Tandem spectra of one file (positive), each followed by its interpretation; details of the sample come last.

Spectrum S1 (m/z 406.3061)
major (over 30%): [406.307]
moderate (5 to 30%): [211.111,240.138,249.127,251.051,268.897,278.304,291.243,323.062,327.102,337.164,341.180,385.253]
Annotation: Ion formula probably C26H41NNaO+. Another ion of the same compound would help confirm this. Retention time: 8.3 min.

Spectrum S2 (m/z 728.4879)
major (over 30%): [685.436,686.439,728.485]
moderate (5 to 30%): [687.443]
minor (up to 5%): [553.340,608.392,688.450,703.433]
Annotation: Formula candidates: C46H66NO6+ (61% of fragment height). Retention time: 11.4 min.

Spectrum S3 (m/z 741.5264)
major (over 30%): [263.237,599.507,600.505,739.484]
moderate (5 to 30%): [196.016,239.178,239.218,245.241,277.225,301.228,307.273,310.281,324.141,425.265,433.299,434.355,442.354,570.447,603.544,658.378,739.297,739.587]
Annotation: Ion formula probably C41H75NO8P+. The selected precursor is its M+1 isotope peak. Retention time: 11.0 min.

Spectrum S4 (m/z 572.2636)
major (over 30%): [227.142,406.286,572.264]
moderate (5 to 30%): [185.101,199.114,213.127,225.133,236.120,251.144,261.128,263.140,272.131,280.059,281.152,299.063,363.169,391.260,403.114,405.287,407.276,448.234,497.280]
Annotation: Formula candidates: C26H42N3O9S+ (92% of fragment height). Retention time: 9.8 min.

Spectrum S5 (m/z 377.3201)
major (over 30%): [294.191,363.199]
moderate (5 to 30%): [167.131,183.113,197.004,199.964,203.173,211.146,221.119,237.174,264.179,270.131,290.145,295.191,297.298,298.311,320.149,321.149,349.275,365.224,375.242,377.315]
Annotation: Ion formula probably C28H41+. This scan alone may not settle the call. Some main peaks are unassigned, so the spectrum may be mixed. Retention time: 9.6 min.

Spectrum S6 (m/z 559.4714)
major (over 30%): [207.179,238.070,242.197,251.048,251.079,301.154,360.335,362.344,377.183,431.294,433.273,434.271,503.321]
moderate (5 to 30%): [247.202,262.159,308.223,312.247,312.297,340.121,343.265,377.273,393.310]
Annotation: Ion formula probably C36H63O4+. Some main peaks are unassigned, so the spectrum may be mixed. Retention time: 9.9 min.

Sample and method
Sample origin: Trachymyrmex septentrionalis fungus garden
MS platform: maXis
Extract: dichloromethane/methanol
Method: C18 reversed phase, ESI, maXis Q-TOF
Material: fungus garden
Dataset: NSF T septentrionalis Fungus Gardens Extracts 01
